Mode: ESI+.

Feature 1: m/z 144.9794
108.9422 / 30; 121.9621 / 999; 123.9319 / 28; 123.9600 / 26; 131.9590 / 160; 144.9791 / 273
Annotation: Likely inorganic or metal-containing ion. This scan alone may not settle the call. RT 12.3 min.

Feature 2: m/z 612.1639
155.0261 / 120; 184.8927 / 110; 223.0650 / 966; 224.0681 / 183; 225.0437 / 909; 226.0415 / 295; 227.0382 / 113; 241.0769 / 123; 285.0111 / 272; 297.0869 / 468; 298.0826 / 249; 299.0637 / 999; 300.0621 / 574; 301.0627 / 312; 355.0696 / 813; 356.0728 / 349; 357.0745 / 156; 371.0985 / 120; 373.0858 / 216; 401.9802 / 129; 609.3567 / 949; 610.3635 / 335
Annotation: Likely siloxane background ion. RT 12.4 min.

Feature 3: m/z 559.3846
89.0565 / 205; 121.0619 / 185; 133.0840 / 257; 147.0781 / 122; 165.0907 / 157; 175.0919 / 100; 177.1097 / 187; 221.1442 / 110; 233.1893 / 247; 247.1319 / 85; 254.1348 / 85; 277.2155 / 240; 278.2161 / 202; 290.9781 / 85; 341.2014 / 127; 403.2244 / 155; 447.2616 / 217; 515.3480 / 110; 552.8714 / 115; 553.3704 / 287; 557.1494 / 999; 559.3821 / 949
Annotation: Ion formula probably C30H55O9+. Some main peaks are unassigned, so the spectrum may be mixed. RT 12.4 min.

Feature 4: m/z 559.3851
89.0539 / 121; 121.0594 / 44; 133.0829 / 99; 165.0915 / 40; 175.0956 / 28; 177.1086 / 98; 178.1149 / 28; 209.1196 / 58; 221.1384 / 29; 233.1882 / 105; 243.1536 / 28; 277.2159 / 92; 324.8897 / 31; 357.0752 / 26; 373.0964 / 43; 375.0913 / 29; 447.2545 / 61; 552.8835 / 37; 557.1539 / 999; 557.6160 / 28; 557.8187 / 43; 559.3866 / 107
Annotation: Ion formula probably C30H55O9+. This scan alone may not settle the call. Some main peaks are unassigned, so the spectrum may be mixed. RT 12.3 min.

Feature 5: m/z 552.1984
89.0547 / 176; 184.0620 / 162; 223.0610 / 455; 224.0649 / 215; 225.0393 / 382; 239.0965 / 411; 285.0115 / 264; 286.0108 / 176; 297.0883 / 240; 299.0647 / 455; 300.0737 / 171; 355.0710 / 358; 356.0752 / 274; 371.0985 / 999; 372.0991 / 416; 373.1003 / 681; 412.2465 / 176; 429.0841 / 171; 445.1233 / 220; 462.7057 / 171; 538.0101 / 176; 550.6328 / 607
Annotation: Likely siloxane background ion. This scan alone may not settle the call. RT 12.4 min.

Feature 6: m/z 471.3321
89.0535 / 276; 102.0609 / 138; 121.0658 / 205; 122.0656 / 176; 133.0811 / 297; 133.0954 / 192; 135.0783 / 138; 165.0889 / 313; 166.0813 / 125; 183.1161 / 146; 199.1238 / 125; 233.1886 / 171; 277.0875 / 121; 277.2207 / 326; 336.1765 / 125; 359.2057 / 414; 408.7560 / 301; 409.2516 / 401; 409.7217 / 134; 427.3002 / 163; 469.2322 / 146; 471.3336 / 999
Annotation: Ion formula probably C26H47O7+. This scan alone may not settle the call. RT 12.4 min.

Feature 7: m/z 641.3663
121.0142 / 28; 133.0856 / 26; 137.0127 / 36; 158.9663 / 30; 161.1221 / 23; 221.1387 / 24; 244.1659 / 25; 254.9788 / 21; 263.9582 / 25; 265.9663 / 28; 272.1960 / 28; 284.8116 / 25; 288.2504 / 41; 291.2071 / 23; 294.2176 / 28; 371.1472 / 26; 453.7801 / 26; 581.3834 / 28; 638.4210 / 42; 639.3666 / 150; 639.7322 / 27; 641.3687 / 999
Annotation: The ion is C32H58KO10+. Another ion of the same compound would help confirm this. RT 12.3 min.

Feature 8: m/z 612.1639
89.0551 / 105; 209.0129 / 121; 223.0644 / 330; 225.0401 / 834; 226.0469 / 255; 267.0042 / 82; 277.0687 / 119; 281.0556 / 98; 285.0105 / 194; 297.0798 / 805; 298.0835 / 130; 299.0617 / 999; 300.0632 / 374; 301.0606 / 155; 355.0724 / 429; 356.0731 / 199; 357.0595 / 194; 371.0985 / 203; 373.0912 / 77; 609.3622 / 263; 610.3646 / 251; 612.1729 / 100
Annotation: Likely siloxane background ion. RT 12.4 min.

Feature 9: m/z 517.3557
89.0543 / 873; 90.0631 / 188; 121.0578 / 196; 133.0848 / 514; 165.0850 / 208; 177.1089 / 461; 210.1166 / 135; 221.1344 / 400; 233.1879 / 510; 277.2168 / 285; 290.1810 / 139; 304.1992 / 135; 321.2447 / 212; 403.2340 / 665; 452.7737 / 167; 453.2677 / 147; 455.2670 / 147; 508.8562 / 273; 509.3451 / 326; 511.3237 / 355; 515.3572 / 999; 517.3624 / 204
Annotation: Ion formula probably C31H49O6+. This scan alone may not settle the call. Some main peaks are unassigned, so the spectrum may be mixed. RT 12.5 min.

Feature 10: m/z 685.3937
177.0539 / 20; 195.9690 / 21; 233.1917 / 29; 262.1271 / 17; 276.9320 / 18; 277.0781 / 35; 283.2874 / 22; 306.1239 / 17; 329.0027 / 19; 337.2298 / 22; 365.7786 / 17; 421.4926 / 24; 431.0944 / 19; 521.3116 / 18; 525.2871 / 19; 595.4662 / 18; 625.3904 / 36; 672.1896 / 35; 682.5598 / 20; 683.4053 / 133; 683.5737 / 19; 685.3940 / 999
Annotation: The ion is C34H62KO11+. Another ion of the same compound would help confirm this. RT 12.5 min.

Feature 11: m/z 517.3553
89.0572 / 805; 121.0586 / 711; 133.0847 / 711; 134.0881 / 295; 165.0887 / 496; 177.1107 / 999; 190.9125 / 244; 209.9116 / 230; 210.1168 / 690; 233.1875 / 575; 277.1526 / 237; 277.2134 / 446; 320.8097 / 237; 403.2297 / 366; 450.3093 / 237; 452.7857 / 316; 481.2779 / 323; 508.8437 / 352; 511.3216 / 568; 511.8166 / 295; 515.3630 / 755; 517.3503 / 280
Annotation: Ion formula probably C31H49O6+. This scan alone may not settle the call. Some main peaks are unassigned, so the spectrum may be mixed. RT 12.4 min.

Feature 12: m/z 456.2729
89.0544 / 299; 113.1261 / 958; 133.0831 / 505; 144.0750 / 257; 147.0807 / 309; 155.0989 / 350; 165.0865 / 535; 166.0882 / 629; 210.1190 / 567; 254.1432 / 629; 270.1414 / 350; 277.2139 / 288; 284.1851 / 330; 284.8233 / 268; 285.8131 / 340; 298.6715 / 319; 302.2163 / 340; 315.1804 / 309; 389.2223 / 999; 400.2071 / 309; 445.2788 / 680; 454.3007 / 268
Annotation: Mass differences fit C4H8 to 400.2071. By mass alone: 144.0750 C5H10N3O2+. Formula: undetermined. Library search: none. RT 12.3 min.

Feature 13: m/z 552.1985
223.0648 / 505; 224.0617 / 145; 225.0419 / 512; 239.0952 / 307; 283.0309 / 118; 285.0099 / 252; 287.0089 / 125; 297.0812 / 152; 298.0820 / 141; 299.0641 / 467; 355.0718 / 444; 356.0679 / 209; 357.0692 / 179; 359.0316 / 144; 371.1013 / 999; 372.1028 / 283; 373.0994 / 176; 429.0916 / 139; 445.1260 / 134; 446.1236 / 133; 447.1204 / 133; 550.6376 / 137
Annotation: Likely siloxane background ion. RT 12.4 min.

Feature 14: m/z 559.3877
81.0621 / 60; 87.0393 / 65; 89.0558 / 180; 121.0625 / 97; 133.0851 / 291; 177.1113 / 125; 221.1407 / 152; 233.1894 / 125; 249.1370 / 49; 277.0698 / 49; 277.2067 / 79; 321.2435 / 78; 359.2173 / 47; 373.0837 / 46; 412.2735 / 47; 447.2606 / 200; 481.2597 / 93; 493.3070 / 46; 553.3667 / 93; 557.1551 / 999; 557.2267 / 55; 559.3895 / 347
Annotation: Ion formula probably C30H55O9+. This scan alone may not settle the call. RT 12.4 min.

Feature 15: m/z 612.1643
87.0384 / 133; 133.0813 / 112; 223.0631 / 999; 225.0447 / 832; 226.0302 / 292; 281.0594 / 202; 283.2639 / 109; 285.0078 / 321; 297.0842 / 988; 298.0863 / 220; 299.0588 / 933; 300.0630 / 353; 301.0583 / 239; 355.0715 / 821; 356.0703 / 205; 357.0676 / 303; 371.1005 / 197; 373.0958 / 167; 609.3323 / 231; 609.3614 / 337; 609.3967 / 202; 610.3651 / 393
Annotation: Likely siloxane background ion. RT 12.4 min.

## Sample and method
Sample origin: Citrus sinensis
Acquired on: maXis 4G
Extract: ethanol (100%)
Material: leaf
Study: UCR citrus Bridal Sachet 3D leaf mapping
Keywords: citrus, orange, HLB, greening, leaf
